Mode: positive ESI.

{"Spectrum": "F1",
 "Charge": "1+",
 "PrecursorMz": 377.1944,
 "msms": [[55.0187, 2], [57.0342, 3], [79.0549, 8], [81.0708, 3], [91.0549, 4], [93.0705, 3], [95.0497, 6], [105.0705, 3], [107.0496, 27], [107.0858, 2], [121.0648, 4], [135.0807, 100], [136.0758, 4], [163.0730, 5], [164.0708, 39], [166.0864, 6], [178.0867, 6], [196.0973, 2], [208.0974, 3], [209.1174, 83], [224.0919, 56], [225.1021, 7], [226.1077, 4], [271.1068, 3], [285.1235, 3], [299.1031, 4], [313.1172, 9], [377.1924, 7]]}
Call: Small ions: 107.0496 C7H7O+, 95.0497 C6H7O+, 79.0549 C6H7+. Formula: undetermined. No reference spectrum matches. Elutes at 2.5 min.

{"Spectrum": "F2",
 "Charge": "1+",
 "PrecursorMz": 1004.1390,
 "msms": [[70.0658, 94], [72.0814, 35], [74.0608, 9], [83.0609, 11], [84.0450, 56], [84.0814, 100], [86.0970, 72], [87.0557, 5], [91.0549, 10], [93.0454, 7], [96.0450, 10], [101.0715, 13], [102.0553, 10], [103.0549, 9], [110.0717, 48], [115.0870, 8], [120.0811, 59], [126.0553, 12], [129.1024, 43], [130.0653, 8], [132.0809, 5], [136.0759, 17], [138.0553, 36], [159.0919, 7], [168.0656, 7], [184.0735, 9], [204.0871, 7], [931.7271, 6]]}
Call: Small ions: 159.0919 C10H11N2+, 132.0809 C9H10N+, 130.0653 C9H8N+, 126.0553 C6H8NO2+, 120.0811 C8H10N+, 115.0870 C5H11N2O+, 110.0717 C5H8N3+, 103.0549 C8H7+, 102.0553 C4H8NO2+, 101.0715 C4H9N2O+, 96.0450 C5H6NO+, 93.0454 C5H5N2+, 91.0549 C7H7+, 87.0557 C3H7N2O+, 86.0970 C5H12N+, 84.0814 C5H10N+, 84.0450 C4H6NO+, 83.0609 C4H7N2+, 74.0608 C3H8NO+, 72.0814 C4H10N+, 70.0658 C4H8N+. Often a marker: 120.0811 (phenylalanine immonium), 110.0717 (histidine immonium), 84.0814 (lysine or pipecolate immonium); isomers are possible. Formula: undetermined. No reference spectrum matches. Elutes at 2.6 min.

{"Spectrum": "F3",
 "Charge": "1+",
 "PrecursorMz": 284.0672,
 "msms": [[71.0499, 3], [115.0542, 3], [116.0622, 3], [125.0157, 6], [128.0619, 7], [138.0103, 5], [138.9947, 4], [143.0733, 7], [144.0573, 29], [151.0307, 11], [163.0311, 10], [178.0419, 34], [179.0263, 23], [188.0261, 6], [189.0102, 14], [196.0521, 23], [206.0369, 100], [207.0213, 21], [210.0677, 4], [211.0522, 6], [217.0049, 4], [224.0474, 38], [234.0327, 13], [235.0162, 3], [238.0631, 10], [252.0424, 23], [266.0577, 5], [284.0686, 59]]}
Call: Ion formula probably C17H11NNaO2+. Another ion of the same compound would help confirm this. (p = 0.59). Elutes at 2.5 min.
Fragment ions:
- m/z 144.0573 C10H8O+•
- m/z 196.0521 C13H8O2+•
- m/z 238.0631 C16H9NNa+ (CH2O2 lost)
- m/z 266.0577 C17H9NNaO+ (H2O lost)
- m/z 284.0686 precursor

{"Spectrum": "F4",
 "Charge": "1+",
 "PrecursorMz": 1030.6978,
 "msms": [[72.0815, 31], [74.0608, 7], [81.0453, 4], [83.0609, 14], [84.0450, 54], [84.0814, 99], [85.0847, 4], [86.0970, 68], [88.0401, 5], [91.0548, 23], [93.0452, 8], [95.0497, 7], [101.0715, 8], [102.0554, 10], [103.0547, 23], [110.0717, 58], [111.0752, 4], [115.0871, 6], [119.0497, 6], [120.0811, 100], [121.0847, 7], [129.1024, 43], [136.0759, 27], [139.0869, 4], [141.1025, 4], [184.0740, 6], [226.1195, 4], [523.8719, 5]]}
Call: Small ions: 120.0811 C8H10N+, 115.0871 C5H11N2O+, 110.0717 C5H8N3+, 103.0547 C8H7+, 102.0554 C4H8NO2+, 101.0715 C4H9N2O+, 95.0497 C6H7O+, 93.0452 C5H5N2+, 91.0548 C7H7+, 86.0970 C5H12N+, 84.0814 C5H10N+, 84.0450 C4H6NO+, 83.0609 C4H7N2+, 74.0608 C3H8NO+, 72.0815 C4H10N+. Often a marker: 120.0811 (phenylalanine immonium), 110.0717 (histidine immonium), 91.0548 (benzyl or tropylium); isomers are possible. Formula: undetermined. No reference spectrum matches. Elutes at 2.5 min.

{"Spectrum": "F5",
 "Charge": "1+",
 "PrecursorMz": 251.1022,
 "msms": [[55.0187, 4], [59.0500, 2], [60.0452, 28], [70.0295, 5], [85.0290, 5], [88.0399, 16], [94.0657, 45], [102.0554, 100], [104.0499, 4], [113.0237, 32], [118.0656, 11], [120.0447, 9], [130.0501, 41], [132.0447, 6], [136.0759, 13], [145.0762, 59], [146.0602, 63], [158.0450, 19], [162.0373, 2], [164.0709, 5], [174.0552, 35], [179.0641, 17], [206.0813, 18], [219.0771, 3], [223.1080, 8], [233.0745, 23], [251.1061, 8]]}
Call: [M+H]+ of C12H14N2O4; a weak lead is methyl 4-(2-aminophenyl)-2-formamido-4-oxobutanoate, COC(=O)C(CC(=O)c1ccccc1N)NC=O or something close to it. Class: Carboxylic acids and derivatives. (p = 0.51). Elutes at 2.4 min.
Candidates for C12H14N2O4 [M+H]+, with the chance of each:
- methyl 4-(2-aminophenyl)-2-formamido-4-oxobutanoate, COC(=O)C(CC(=O)c1ccccc1N)NC=O 0.34
- not listed 0.66
Fragment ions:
- m/z 60.0452 C2H6NO+
- m/z 70.0295 C3H4NO+
- m/z 85.0290 C4H5O2+
- m/z 88.0399 C3H6NO2+
- m/z 94.0657 C6H8N+
- m/z 102.0554 C4H8NO2+
- m/z 113.0237 C5H5O3+
- m/z 118.0656 C8H8N+
- m/z 120.0447 C7H6NO+
- m/z 130.0501 C5H8NO3+
- m/z 132.0447 C8H6NO+
- m/z 136.0759 C8H10NO+
- m/z 145.0762 C9H9N2+
- m/z 146.0602 C9H8NO+
- m/z 158.0450 C6H8NO4+ (C6H7N lost)
- m/z 164.0709 C9H10NO2+ (C3H5NO2 lost)
- m/z 174.0552 C10H8NO2+ (C2H7NO2 lost)
- m/z 206.0813 C11H12NO3+ (CH3NO lost)
- m/z 223.1080 C11H15N2O3+ (CO lost)
- m/z 251.1061 precursor

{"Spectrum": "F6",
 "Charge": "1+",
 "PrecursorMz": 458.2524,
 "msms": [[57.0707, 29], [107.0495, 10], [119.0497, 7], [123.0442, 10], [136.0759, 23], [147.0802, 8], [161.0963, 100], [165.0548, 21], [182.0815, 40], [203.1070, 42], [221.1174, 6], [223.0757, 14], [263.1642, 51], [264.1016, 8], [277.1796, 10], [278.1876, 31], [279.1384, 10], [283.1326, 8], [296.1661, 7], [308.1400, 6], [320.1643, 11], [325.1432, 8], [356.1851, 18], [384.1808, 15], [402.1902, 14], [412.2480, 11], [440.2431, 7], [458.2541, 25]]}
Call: Ion C26H36NO6+, likely [M+H]+ of C26H35NO6; structure open. (p = 0.82). Elutes at 2.6 min.
Fragment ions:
- m/z 57.0707 C4H9+
- m/z 107.0495 C7H7O+
- m/z 119.0497 C8H7O+
- m/z 123.0442 C7H7O2+
- m/z 136.0759 C8H10NO+
- m/z 147.0802 C10H11O+
- m/z 161.0963 C11H13O+
- m/z 165.0548 C9H9O3+
- m/z 182.0815 C9H12NO3+
- m/z 203.1070 C13H15O2+
- m/z 221.1174 C13H17O3+
- m/z 223.0757 C15H11O2+
- m/z 263.1642 C16H23O3+
- m/z 278.1876 C17H26O3+•
- m/z 279.1384 C19H19O2+
- m/z 296.1661 C19H22NO2+
- m/z 320.1643 C18H24O5+•
- m/z 384.1808 C22H26NO5+ (C4H10O lost)
- m/z 440.2431 C26H34NO5+ (H2O lost)
- m/z 458.2541 precursor

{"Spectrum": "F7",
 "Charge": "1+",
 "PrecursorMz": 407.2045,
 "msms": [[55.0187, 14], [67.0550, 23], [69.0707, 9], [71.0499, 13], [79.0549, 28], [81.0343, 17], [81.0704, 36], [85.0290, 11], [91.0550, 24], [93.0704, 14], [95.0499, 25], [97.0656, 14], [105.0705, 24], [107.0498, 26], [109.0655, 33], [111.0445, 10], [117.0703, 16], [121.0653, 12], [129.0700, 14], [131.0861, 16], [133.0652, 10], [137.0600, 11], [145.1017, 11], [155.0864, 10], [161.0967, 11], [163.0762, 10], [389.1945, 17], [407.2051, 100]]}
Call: Formula candidates: C22H31O7+ (95% of fragment height). Top candidate: [M+H]+ of C22H30O7. If C22H31O7+: assigned ions: 163.0762 C10H11O2+, 161.0967 C11H13O+, 155.0864 C12H11+, 145.1017 C11H13+, 137.0600 C8H9O2+, 133.0652 C9H9O+, 131.0861 C10H11+, 129.0700 C10H9+, 121.0653 C8H9O+, 117.0703 C9H9+, 111.0445 C6H7O2+, 109.0655 C7H9O+, 107.0498 C7H7O+, 105.0705 C8H9+, 97.0656 C6H9O+, 95.0499 C6H7O+, 93.0704 C7H9+, 91.0550 C7H7+, 85.0290 C4H5O2+, 81.0704 C6H9+, 81.0343 C5H5O+, 79.0549 C6H7+, 71.0499 C4H7O+, 69.0707 C5H9+, 67.0550 C5H7+, 55.0187 C3H3O+. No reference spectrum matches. Elutes at 2.5 min.

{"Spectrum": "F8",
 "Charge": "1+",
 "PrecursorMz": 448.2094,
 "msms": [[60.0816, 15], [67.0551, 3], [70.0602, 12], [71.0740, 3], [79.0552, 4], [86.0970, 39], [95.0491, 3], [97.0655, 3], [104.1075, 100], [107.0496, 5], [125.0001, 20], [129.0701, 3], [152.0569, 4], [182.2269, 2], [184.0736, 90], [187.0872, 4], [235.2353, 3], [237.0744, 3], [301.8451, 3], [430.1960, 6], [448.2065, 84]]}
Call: Small ions: 107.0496 C7H7O+, 104.1075 C5H14NO+, 86.0970 C5H12N+, 60.0816 C3H10N+. Often a marker: 104.1075 (choline); isomers are possible. Formula: undetermined. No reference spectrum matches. Elutes at 2.4 min.

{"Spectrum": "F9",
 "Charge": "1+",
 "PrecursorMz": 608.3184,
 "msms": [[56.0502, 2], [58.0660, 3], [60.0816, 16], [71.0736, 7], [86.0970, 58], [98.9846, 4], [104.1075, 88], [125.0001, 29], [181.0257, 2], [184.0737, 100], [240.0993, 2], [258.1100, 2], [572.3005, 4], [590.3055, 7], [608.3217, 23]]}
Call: Ion formula probably C28H51NO11P+. Another ion of the same compound would help confirm this. (p = 0.50). Elutes at 2.5 min.
Fragment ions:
- m/z 60.0816 C3H10N+
- m/z 86.0970 C5H12N+
- m/z 104.1075 C5H14NO+
- m/z 125.0001 C2H6O4P+
- m/z 184.0737 C5H15NO4P+
- m/z 572.3005 C28H47NO9P+ (2 H2O lost)
- m/z 608.3217 precursor

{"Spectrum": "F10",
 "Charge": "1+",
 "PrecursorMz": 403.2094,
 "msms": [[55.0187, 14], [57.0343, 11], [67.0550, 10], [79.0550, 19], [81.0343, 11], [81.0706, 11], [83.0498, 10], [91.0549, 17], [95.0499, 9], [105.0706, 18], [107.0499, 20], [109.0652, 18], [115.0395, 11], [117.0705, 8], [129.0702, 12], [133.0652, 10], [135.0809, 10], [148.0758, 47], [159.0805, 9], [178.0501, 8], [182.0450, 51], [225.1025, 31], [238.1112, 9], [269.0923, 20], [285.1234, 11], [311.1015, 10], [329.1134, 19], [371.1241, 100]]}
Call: Small ions: 135.0809 C9H11O+, 129.0702 C10H9+, 117.0705 C9H9+, 115.0395 C5H7O3+, 109.0652 C7H9O+, 107.0499 C7H7O+, 105.0706 C8H9+, 95.0499 C6H7O+, 91.0549 C7H7+, 83.0498 C5H7O+, 81.0706 C6H9+, 81.0343 C5H5O+, 79.0550 C6H7+, 67.0550 C5H7+, 57.0343 C3H5O+, 55.0187 C3H3O+. Often a marker: 91.0549 (benzyl or tropylium); isomers are possible. Formula: undetermined. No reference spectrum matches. Elutes at 2.5 min.

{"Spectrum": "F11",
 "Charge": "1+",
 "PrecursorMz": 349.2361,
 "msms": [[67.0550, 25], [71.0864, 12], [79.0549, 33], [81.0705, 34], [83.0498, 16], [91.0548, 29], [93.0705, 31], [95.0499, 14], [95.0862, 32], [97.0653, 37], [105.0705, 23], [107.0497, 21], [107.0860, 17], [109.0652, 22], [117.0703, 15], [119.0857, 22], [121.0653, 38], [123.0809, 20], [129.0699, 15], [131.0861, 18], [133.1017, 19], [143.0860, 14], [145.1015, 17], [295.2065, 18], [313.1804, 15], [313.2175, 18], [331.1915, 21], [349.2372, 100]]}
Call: The ion is C21H33O4+. This scan alone may not settle the call. (p = 0.91). Elutes at 2.5 min.
Fragment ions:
- m/z 67.0550 C5H7+
- m/z 71.0864 C5H11+
- m/z 79.0549 C6H7+
- m/z 81.0705 C6H9+
- m/z 83.0498 C5H7O+
- m/z 91.0548 C7H7+
- m/z 93.0705 C7H9+
- m/z 95.0499 C6H7O+
- m/z 95.0862 C7H11+
- m/z 97.0653 C6H9O+
- m/z 105.0705 C8H9+
- m/z 107.0497 C7H7O+
- m/z 107.0860 C8H11+
- m/z 109.0652 C7H9O+
- m/z 117.0703 C9H9+
- m/z 119.0857 C9H11+
- m/z 121.0653 C8H9O+
- m/z 123.0809 C8H11O+
- m/z 129.0699 C10H9+
- m/z 131.0861 C10H11+
- m/z 133.1017 C10H13+
- m/z 143.0860 C11H11+
- m/z 145.1015 C11H13+
- m/z 295.2065 C21H27O+ (3 H2O lost)
- m/z 313.2175 C21H29O2+ (2 H2O lost)
- m/z 349.2372 precursor

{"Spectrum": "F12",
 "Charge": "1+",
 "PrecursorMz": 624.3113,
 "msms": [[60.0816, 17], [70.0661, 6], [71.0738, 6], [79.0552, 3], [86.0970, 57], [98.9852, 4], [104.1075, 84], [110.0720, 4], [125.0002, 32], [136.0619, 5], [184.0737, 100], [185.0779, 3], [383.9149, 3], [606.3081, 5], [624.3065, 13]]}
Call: Ion formula probably C28H51NO12P+. (p = 0.67). Elutes at 2.5 min.
Fragment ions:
- m/z 60.0816 C3H10N+
- m/z 70.0661 C4H8N+
- m/z 86.0970 C5H12N+
- m/z 104.1075 C5H14NO+
- m/z 125.0002 C2H6O4P+
- m/z 136.0619 C4H10NO4+
- m/z 184.0737 C5H15NO4P+
- m/z 606.3081 C28H49NO11P+ (H2O lost)

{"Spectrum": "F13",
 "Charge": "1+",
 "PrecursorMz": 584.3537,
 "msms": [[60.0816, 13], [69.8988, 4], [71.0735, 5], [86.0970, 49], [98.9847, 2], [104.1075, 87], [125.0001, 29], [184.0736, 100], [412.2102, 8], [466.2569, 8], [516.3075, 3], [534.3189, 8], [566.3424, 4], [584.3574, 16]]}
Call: Formula candidates: C27H55NO10P+ (90% of fragment height); C32H51NNaO7+ (90% of fragment height). Top candidate: [M+H]+ of C27H54NO10P. If C27H55NO10P+: assigned ions: 534.3189 C26H49NO8P+, 466.2569 C21H41NO8P+, 412.2102 C17H35NO8P+, 184.0736 C5H15NO4P+, 125.0001 C2H6O4P+, 104.1075 C5H14NO+, 86.0970 C5H12N+, 60.0816 C3H10N+. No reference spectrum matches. Elutes at 2.5 min.

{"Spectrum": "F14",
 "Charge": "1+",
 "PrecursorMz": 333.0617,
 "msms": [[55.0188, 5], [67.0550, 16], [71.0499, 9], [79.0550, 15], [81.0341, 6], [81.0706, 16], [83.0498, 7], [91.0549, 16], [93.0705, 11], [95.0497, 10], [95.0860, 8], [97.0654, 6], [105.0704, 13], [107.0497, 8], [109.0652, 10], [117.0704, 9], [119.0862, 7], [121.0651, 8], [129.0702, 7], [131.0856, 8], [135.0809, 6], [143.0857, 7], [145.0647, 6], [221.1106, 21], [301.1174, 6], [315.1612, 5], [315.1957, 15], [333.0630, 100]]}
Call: Small ions: 143.0857 C11H11+, 131.0856 C10H11+, 129.0702 C10H9+, 119.0862 C9H11+, 117.0704 C9H9+, 109.0652 C7H9O+, 107.0497 C7H7O+, 105.0704 C8H9+, 97.0654 C6H9O+, 95.0860 C7H11+, 95.0497 C6H7O+, 93.0705 C7H9+, 91.0549 C7H7+, 83.0498 C5H7O+, 81.0706 C6H9+, 81.0341 C5H5O+, 79.0550 C6H7+, 71.0499 C4H7O+, 67.0550 C5H7+, 55.0188 C3H3O+. Often a marker: 91.0549 (benzyl or tropylium); isomers are possible. Formula: undetermined. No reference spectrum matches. Elutes at 2.6 min.

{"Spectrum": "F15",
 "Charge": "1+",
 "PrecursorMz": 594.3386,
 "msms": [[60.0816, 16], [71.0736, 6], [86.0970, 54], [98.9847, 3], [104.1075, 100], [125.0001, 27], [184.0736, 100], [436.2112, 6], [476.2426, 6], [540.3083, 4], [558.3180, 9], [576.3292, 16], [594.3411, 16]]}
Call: Ion formula probably C28H53NO10P+. Another ion of the same compound would help confirm this. (p = 0.60). Elutes at 2.5 min.
Fragment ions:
- m/z 60.0816 C3H10N+
- m/z 86.0970 C5H12N+
- m/z 104.1075 C5H14NO+
- m/z 125.0001 C2H6O4P+
- m/z 184.0736 C5H15NO4P+
- m/z 436.2112 C19H35NO8P+
- m/z 476.2426 C22H39NO8P+
- m/z 594.3411 precursor

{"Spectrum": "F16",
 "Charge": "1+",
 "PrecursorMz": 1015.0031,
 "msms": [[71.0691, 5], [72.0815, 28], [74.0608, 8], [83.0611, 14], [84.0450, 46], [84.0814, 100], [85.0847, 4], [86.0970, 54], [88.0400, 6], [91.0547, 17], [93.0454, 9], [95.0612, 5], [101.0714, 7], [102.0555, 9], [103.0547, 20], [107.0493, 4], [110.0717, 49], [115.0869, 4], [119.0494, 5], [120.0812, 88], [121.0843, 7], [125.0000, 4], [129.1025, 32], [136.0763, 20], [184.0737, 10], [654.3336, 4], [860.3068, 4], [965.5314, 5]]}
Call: Small ions: 136.0763 C8H10NO+, 120.0812 C8H10N+, 110.0717 C5H8N3+, 103.0547 C8H7+, 102.0555 C4H8NO2+, 101.0714 C4H9N2O+, 93.0454 C5H5N2+, 91.0547 C7H7+, 88.0400 C3H6NO2+, 86.0970 C5H12N+, 84.0814 C5H10N+, 84.0450 C4H6NO+, 83.0611 C4H7N2+, 74.0608 C3H8NO+, 72.0815 C4H10N+. Often a marker: 136.0763 (tyrosine immonium), 120.0812 (phenylalanine immonium), 110.0717 (histidine immonium); isomers are possible. Formula: undetermined. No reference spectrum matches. Elutes at 2.5 min.

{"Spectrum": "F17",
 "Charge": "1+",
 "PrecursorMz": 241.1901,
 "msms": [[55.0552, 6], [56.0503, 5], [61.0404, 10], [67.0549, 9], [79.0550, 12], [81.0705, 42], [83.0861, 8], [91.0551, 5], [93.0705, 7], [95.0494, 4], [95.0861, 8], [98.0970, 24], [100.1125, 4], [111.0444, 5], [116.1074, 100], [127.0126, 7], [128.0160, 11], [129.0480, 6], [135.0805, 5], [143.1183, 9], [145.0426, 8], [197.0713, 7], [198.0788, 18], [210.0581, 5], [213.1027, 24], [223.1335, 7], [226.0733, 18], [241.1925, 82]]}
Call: [M+H]+ of C13H24N2O2; best candidate, uncertain: 1-cyclohexyl-3-(4-hydroxycyclohexyl)urea, O=C(NC1CCCCC1)NC1CCC(O)CC1. Class: Organooxygen compounds. (p = 0.61). Elutes at 2.5 min.
Candidates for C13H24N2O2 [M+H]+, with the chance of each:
- 1-cyclohexyl-3-(4-hydroxycyclohexyl)urea, O=C(NC1CCCCC1)NC1CCC(O)CC1 0.61
- not listed 0.39
Fragment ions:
- m/z 55.0552 C4H7+
- m/z 56.0503 C3H6N+
- m/z 67.0549 C5H7+
- m/z 79.0550 C6H7+
- m/z 81.0705 C6H9+
- m/z 83.0861 C6H11+
- m/z 91.0551 C7H7+
- m/z 93.0705 C7H9+
- m/z 95.0494 C6H7O+
- m/z 95.0861 C7H11+
- m/z 98.0970 C6H12N+
- m/z 100.1125 C6H14N+
- m/z 111.0444 C6H7O2+
- m/z 116.1074 C6H14NO+
- m/z 143.1183 C7H15N2O+ (C6H10O lost)
- m/z 241.1925 precursor

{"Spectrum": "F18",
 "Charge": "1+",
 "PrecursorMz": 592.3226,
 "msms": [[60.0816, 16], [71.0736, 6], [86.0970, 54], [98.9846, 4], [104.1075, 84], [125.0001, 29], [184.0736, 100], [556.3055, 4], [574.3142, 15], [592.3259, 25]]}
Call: [M+H]+ of C28H50NO10P; a weak lead is 2-(prostaglandin H2)-glycero-3-phosphocholine, CCCCCC(O)C=CC1C2CC(OO2)C1CC=CCCCC(=O)OC(CO)COP(=O)([O-])OCC[N+](C)(C)C or something close to it. Class: Fatty Acyls. (p = 0.52). Elutes at 2.5 min.
Candidates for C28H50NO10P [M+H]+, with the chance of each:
- 2-(prostaglandin H2)-glycero-3-phosphocholine, CCCCCC(O)C=CC1C2CC(OO2)C1CC=CCCCC(=O)OC(CO)COP(=O)([O-])OCC[N+](C)(C)C 0.16
- 2-(prostaglandin E2)-glycero-3-phosphocholine, CCCCCC(O)C=CC1C(O)CC(=O)C1CC=CCCCC(=O)OC(CO)COP(=O)([O-])OCC[N+](C)(C)C 0.12
- not listed 0.72
Fragment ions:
- m/z 60.0816 C3H10N+
- m/z 86.0970 C5H12N+
- m/z 104.1075 C5H14NO+
- m/z 125.0001 C2H6O4P+
- m/z 184.0736 C5H15NO4P+
- m/z 574.3142 C28H49NO9P+ (H2O lost)
- m/z 592.3259 precursor

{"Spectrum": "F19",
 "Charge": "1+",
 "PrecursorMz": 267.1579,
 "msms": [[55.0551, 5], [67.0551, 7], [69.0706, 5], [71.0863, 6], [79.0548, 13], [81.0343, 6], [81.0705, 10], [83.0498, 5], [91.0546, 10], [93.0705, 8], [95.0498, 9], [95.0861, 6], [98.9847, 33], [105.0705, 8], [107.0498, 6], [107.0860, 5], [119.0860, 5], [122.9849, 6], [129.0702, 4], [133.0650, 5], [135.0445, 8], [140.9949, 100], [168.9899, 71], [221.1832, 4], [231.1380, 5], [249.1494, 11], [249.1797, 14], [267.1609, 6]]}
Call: Ion formula probably C15H23O4+. This scan alone may not settle the call. Some main peaks are unassigned, so the spectrum may be mixed. Elutes at 2.5 min.

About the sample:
Sample origin: Mus musculus
Mass spectrometer: Q Exactive Plus
Method: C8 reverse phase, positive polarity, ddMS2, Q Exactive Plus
Treatment: influenza A virus infection
Latitude and longitude as deposited: 35.19 N, 97.44 W
Material: plasma
Extract: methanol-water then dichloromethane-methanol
Health: influenza
Project: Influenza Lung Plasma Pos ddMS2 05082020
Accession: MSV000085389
